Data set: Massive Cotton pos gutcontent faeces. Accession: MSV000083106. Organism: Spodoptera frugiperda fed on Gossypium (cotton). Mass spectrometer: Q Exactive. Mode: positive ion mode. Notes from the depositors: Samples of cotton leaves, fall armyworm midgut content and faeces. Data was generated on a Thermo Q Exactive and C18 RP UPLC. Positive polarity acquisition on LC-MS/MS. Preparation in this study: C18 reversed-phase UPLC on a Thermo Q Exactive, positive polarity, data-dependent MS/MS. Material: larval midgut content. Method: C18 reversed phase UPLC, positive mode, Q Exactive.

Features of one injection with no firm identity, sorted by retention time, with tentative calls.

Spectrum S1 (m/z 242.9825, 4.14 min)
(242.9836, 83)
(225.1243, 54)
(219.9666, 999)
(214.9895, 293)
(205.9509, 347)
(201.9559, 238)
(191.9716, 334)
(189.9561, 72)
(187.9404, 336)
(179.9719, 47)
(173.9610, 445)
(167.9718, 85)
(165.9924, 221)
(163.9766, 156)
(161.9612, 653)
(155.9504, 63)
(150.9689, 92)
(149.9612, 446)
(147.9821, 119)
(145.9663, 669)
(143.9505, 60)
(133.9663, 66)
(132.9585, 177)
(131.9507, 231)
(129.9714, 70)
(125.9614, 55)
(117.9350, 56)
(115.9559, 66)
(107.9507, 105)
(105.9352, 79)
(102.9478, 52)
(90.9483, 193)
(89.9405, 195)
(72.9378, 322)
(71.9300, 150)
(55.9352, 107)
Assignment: Likely inorganic or metal-containing ion. (p = 0.80)

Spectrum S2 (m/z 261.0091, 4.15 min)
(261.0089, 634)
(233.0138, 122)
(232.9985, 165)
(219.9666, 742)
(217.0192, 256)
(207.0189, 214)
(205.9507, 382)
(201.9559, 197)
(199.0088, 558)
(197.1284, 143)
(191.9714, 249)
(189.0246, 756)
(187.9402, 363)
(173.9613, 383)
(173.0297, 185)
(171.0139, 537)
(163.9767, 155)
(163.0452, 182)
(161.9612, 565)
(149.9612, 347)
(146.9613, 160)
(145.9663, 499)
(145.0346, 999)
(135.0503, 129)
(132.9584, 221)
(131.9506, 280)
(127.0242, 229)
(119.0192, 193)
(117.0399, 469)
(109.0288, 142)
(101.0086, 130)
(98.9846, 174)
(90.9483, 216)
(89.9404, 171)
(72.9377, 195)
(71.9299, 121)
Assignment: Likely inorganic or metal-containing ion. This scan alone may not settle the call. (p = 0.78)

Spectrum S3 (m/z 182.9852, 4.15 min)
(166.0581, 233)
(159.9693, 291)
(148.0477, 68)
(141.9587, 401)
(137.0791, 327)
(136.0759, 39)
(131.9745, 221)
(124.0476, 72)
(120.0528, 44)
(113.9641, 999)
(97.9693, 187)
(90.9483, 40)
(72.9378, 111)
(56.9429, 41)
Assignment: Likely inorganic or metal-containing ion. (p = 0.80)

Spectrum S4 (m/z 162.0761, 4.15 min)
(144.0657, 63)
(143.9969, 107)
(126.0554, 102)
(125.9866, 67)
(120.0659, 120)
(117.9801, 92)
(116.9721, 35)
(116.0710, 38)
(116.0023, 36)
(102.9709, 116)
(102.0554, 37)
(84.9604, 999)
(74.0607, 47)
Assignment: Likely formula C6H11NO4 ([M+H]+, ion C6H12NO4+). Some main peaks are unassigned, so the spectrum may be mixed.

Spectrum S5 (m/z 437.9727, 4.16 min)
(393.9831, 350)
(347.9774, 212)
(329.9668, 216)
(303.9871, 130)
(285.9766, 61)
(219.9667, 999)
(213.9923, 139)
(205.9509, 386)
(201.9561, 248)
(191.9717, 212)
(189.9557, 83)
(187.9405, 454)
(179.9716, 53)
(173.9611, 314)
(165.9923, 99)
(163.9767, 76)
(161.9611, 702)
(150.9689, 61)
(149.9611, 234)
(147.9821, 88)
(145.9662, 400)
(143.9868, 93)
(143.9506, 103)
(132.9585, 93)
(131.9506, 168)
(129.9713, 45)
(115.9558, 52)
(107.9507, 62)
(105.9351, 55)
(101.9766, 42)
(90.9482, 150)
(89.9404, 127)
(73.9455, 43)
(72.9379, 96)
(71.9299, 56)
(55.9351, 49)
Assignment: Likely inorganic or metal-containing ion. (p = 0.80)

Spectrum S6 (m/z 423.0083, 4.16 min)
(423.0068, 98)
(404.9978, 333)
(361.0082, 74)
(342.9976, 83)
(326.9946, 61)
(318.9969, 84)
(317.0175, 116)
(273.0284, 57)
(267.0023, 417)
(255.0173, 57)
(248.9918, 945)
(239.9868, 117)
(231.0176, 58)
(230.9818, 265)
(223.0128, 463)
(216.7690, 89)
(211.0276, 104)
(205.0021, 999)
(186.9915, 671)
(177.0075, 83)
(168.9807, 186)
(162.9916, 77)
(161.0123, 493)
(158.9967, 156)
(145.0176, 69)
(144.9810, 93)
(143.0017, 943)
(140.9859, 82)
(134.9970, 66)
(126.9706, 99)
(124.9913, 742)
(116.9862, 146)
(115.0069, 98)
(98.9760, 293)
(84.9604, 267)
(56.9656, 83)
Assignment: Likely calcium adduct ion: CaC13H14NO11Na+. (p = 0.69)

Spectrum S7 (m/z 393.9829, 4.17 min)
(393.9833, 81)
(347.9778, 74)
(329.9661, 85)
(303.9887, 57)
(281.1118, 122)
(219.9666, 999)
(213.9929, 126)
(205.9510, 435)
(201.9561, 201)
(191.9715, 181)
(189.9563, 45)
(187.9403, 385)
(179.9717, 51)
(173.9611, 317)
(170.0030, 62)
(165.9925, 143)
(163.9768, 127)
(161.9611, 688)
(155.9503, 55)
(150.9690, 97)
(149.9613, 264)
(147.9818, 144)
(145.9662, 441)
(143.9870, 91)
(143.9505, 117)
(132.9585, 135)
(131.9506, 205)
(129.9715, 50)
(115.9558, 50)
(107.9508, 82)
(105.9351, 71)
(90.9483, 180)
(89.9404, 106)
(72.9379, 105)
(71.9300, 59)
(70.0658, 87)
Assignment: Likely inorganic or metal-containing ion. (p = 0.80)

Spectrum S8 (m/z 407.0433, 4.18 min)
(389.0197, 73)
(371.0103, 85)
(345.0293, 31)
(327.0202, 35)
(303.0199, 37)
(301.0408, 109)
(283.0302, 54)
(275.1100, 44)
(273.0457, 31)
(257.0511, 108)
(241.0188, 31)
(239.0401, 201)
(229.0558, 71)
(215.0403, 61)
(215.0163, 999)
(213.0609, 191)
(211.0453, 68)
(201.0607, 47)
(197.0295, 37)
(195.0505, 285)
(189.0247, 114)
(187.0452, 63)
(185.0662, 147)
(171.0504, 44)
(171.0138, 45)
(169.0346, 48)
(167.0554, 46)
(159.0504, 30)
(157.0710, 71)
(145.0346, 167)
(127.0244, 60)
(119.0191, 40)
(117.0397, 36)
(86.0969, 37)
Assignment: [2M+Na]+ of C6H8O7, probably Citric acid, O=C(O)CC(O)(CC(=O)O)C(=O)O. Likely class: Carboxylic acids and derivatives. This ion alone may not settle the call. (p = 0.80).
Peak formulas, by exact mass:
127.0244: C2H7O6+
167.0554: C5H11O6+
169.0346: C4H9O7+
171.0138: C3H7O8+
171.0504: C4H11O7+
185.0662: C5H13O7+
187.0452: C4H11O8+
189.0247: C3H9O9+
195.0505: C6H11O7+
201.0607: C5H13O8+
211.0453: C6H11O8+
213.0609: C6H13O8+
215.0163: C6H8NaO7+
215.0403: C5H11O9+
229.0558: C6H13O9+
239.0401: C7H11O9+
257.0511: C7H13O10+
283.0302: C8H11O11+
301.0408: C8H13O12+

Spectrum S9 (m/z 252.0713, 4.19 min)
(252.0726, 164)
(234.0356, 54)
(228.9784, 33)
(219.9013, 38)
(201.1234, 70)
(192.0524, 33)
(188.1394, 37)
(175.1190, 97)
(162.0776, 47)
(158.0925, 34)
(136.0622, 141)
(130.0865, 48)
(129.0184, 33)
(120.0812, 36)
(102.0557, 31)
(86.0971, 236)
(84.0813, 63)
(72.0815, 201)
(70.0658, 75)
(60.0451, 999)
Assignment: Likely formula C8H13NO8 ([M+H]+, ion C8H14NO8+). (p = 0.88).
Peak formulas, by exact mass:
60.0451: C2H6NO+
70.0658: C4H8N+
72.0815: C4H10N+
84.0813: C5H10N+
86.0971: C5H12N+
130.0865: C6H12NO2+
252.0726: precursor

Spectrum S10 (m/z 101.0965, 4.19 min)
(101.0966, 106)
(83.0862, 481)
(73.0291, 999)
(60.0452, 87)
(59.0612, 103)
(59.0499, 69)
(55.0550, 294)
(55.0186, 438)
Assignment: Likely formula C6H12O ([M+H]+, ion C6H13O+).

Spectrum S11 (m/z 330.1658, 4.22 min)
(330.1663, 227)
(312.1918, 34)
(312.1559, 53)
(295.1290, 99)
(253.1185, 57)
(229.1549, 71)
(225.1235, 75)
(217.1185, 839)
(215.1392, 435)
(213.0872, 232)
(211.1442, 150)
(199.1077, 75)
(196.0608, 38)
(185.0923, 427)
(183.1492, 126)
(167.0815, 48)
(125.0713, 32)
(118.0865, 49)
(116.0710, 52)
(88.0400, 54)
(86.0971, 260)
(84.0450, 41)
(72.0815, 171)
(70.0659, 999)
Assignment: Tentatively Asp-Pro-Val, CC(C)C(NC(=O)C1CCCN1C(=O)C(N)CC(=O)O)C(=O)O or a related isomer (C14H23N3O6, [M+H]+). (p = 0.51).
Structure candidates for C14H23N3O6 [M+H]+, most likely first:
Asp-Pro-Val, CC(C)C(NC(=O)C1CCCN1C(=O)C(N)CC(=O)O)C(=O)O: 41%
something else: 59%
Peak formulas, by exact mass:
70.0659: C4H8N+
72.0815: C4H10N+
84.0450: C4H6NO+
86.0971: C5H12N+
88.0400: C3H6NO2+
116.0710: C5H10NO2+
118.0865: C5H12NO2+
167.0815: C8H11N2O2+
183.1492: C10H19N2O+
185.0923: C8H13N2O3+
199.1077: C9H15N2O3+
211.1442: C11H19N2O2+
213.0872: C9H13N2O4+
215.1392: C10H19N2O3+
217.1185: C9H17N2O4+
225.1235: C11H17N2O3+
229.1549: C11H21N2O3+
253.1185: C12H17N2O4+
295.1290: C14H19N2O5+
312.1559: C14H22N3O5+
330.1663: precursor

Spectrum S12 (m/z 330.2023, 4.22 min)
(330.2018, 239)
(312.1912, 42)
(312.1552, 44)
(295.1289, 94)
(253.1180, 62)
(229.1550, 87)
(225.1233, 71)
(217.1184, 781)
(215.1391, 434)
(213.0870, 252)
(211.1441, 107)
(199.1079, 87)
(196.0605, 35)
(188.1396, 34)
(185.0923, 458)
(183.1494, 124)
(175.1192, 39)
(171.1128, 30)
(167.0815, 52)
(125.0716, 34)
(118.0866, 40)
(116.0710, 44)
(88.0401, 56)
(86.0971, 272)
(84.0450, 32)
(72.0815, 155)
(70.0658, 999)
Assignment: Tentatively Ile-Pro-Thr, CCC(C)C(N)C(=O)N1CCCC1C(=O)NC(C(=O)O)C(C)O or a related isomer (C15H27N3O5, [M+H]+). (p = 0.50).
Peak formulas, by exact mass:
70.0658: C4H8N+
72.0815: C4H10N+
86.0971: C5H12N+
88.0401: C3H6NO2+
116.0710: C5H10NO2+
167.0815: C8H11N2O2+
183.1494: C10H19N2O+
185.0923: C8H13N2O3+
199.1079: C9H15N2O3+
211.1441: C11H19N2O2+
213.0870: C9H13N2O4+
215.1391: C10H19N2O3+
217.1184: C9H17N2O4+
225.1233: C11H17N2O3+
229.1550: C11H21N2O3+
253.1180: C12H17N2O4+
330.2018: precursor

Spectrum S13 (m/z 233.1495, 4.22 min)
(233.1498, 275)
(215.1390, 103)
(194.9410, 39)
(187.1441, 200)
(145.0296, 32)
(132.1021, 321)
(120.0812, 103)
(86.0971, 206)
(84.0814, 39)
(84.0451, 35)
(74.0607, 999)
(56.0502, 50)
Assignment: Likely formula C10H20N2O4 ([M+H]+, ion C10H21N2O4+). (p = 0.97).
Structure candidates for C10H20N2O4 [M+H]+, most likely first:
Threonylleucine, CC(C)CC(NC(=O)C(N)C(C)O)C(=O)O: 30%
Thr-Ile, CCC(C)C(NC(=O)C(N)C(C)O)C(=O)O: 10%
something else: 60%
Peak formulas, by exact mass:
56.0502: C3H6N+
74.0607: C3H8NO+
86.0971: C5H12N+
120.0812: C8H10N+
132.1021: C6H14NO2+
187.1441: C9H19N2O2+
215.1390: C10H19N2O3+
233.1498: precursor

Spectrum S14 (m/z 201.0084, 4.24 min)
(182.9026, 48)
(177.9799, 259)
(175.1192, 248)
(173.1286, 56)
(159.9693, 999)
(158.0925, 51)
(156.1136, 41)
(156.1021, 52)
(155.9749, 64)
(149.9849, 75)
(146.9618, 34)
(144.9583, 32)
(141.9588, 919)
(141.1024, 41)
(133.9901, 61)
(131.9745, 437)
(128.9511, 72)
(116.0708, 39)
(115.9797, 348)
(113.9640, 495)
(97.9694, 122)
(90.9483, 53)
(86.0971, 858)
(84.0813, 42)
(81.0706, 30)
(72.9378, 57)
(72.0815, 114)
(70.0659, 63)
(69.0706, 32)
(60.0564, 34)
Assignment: Likely inorganic or metal-containing ion. (p = 0.80)

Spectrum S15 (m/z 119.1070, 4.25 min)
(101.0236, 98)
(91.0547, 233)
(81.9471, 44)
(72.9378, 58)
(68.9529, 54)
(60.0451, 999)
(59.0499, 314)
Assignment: Tentative composition C6H15O2+. This ion alone may not settle the call. Some main peaks are unassigned, so the spectrum may be mixed.

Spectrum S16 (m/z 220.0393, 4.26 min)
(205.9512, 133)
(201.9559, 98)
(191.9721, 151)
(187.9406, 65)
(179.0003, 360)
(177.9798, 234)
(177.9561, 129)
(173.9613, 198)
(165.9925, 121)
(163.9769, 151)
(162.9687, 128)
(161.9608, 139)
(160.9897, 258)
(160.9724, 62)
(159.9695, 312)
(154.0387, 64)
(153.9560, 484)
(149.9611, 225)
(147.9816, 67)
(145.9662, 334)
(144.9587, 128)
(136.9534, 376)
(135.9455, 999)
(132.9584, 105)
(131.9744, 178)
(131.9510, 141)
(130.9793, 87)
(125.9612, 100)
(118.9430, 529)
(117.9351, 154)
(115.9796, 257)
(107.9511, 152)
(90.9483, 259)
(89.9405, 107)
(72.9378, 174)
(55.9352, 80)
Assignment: Likely inorganic or metal-containing ion. (p = 0.80)
